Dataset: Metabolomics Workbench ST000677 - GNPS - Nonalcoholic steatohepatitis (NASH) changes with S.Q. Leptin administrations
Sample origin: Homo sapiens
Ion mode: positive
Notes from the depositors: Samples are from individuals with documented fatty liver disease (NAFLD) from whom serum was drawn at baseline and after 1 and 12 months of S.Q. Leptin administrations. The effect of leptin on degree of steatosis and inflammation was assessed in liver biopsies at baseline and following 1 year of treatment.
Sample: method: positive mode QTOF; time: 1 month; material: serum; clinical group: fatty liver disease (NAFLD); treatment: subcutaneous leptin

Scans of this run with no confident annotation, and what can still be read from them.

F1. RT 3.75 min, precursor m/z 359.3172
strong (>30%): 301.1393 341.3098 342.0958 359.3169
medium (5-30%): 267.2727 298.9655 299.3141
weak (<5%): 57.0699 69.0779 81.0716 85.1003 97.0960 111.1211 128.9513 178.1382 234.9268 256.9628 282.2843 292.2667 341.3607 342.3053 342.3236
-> Composition C21H43O4+; not identified further. A better scan would help confirm this.

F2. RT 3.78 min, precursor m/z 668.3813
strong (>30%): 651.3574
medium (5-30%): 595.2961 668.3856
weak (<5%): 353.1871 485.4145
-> Candidate ion formulas, none certain: C38H55ClN3O5+ (score 0.15, explains 82%).

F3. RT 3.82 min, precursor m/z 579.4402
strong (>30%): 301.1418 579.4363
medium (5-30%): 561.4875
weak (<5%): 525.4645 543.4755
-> Candidate ion formulas, none certain: C38H59O4+ (score 0.35, explains 47%).

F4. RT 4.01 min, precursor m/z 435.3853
strong (>30%): 417.3716 [C28H49O2+ (loss of H2O)] 435.3802 [precursor]
medium (5-30%): 88.1110
weak (<5%): 95.0880 109.0973 121.0999 157.0818 157.1030 185.1197 263.2360 293.2688 301.1400 305.2800 312.2884 337.2750 [C21H37O3+ (loss of C7H14)] 377.1180 399.3275 399.3482 417.2924 417.3357 417.4135 418.1588
-> Best ion formula, uncertain: C28H51O3+. (p = 0.52).
Structure candidates for C28H50O3 [M+H]+, most likely first: CCCCCC=CCC=CCCCCCCCC(O)CC1OC(=O)C1CCCCCC (8%); CCCCCC=CCC=CCCCCCCCC(O)CC1(CCCCCC)CC(=O)O1 (3%); CCC(O)CCC(C)(C)C1CCC2(C)C(C(C)CCC=O)CCC2C1C(=O)C(C)CC (3%); none of these (86%)

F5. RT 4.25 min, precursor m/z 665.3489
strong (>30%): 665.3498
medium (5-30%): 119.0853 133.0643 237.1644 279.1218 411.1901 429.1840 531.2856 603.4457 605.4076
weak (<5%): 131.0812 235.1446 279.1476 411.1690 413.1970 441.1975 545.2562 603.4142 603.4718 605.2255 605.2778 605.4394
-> By mass alone: 131.0812 C5H11N2O2+, 119.0853 C9H11+.

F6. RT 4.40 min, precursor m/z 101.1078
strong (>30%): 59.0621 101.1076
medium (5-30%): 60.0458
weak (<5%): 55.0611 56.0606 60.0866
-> Best ion formula, uncertain: C5H13N2+. May be an in-source fragment.

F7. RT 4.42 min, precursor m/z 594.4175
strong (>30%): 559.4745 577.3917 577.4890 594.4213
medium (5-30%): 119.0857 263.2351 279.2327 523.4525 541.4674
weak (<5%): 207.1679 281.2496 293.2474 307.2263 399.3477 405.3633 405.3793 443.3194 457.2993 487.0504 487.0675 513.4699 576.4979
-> Neutral losses: NH3 to 577.3917. By mass alone: 119.0857 C9H11+.

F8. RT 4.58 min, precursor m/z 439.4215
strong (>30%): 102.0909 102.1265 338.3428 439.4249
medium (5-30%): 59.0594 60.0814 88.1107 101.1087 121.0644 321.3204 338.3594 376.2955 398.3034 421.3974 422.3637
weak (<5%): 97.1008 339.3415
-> By mass alone: 60.0814 C3H10N+, 59.0594 C2H7N2+.

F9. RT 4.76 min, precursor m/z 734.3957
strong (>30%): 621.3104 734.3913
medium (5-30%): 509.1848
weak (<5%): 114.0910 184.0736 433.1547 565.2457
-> Candidate ion formulas, none certain: C35H60NO15+ (score 0.63, explains 95%). If C35H60NO15+: assigned ions: 621.3104 C29H49O14+, 565.2457 C25H41O14+, 509.1848 C21H33O14+.

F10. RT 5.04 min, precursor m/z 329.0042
strong (>30%): 98.9846 174.9935 253.0003 329.0083
medium (5-30%): 59.0604 176.9902 181.0604 183.0638 247.0133 250.9996 270.1467 312.1630 312.2141
weak (<5%): 135.0749 152.1070 228.1404 242.1506 280.2498
-> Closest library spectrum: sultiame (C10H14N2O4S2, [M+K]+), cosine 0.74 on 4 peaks; too weak to name it. By mass alone: 59.0604 C2H7N2+.

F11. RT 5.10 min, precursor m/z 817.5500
strong (>30%): 688.3953 [C40H54N3O7+] 817.5453 [precursor]
medium (5-30%): 219.1739 [C15H23O+] 470.2290 [C25H32N3O6+] 526.2926 576.2723 [C32H38N3O7+] 632.3309 [C36H46N3O7+] 744.4603 [C44H62N3O7+ (loss of C4H11N)] 800.5256
weak (<5%): 163.1102 179.1065 364.1860
-> Best ion formula, uncertain: C48H73N4O7+. A better scan would help confirm this. (p = 0.64)

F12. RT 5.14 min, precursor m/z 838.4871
strong (>30%): 838.4883 [precursor]
medium (5-30%): 698.5280
weak (<5%): 184.0698 339.2970 515.4589 639.4418 [C43H59O4+] 697.5161 697.5585 698.5673 756.5170 779.4821 [C43H72O10P+ (loss of CHNO2)] 780.5503
-> Best ion formula, uncertain: C44H73NO12P+. (p = 0.50)

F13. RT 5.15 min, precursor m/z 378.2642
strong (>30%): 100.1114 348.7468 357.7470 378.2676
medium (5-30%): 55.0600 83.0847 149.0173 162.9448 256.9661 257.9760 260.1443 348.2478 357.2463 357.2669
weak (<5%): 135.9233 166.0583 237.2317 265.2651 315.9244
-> By mass alone: 100.1114 C6H14N+, 83.0847 C6H11+.

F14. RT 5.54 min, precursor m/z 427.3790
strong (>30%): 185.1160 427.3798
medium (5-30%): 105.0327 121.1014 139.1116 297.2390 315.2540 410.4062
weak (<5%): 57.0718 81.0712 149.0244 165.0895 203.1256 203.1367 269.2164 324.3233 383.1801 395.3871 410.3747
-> Best ion formula, uncertain: C26H51O4+. A better scan would help confirm this.

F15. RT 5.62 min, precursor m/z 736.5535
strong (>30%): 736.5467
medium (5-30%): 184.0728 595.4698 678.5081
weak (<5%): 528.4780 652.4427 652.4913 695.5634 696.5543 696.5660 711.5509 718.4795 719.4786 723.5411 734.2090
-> Candidate ion formulas, none certain: C46H74NO6+ (score 0.25, explains 68%).

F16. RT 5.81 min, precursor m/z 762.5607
strong (>30%): 762.5639 [precursor]
medium (5-30%): 184.0732 [C5H15NO4P+] 621.4871 [C34H70O7P+] 704.5782
weak (<5%): 185.0759 484.3467 502.3300 573.4841 579.4946 [C36H67O5+] 703.4898 [C38H72O9P+ (loss of C3H9N)] 703.5795 760.1232 760.1483
-> Best ion formula, uncertain: C41H81NO9P+. (p = 0.65)

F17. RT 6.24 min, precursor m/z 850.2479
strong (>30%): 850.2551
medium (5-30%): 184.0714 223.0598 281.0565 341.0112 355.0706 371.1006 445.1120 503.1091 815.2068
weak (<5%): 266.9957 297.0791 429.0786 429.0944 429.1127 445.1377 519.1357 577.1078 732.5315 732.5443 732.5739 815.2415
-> Reads as siloxane background ion. A better scan would help confirm this. (p = 0.92)

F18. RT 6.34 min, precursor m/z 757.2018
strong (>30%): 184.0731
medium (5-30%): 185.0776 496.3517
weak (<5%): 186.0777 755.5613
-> Not annotated.

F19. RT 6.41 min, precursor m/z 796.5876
strong (>30%): 796.5820 [precursor]
medium (5-30%): 184.0727 [C5H15NO4P+] 580.5347 737.4556
weak (<5%): 162.9551 579.5344 [C37H71O4+] 607.5558 779.5727
-> Best ion formula, uncertain: C45H83NO8P+. (p = 0.65)

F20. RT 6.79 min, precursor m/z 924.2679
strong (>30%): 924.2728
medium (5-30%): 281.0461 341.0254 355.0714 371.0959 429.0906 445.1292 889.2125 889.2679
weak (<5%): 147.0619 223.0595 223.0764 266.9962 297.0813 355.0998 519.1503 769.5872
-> Reads as siloxane background ion. A better scan would help confirm this. (p = 0.93)

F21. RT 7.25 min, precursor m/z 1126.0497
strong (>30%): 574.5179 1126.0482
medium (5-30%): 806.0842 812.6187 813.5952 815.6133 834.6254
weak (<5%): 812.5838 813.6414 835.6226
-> Best ion formula, uncertain: C70H138N2NaO6+. This ion alone may not settle the call. Much of the strong signal is not assigned to this ion.

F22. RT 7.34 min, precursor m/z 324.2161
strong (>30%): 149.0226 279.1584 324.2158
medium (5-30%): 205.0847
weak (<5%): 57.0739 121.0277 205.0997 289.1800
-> Candidate ion formulas, none certain: C18H30NO4+ (score 0.40, explains 73%). Neutral losses: C2H7N to 279.1584.
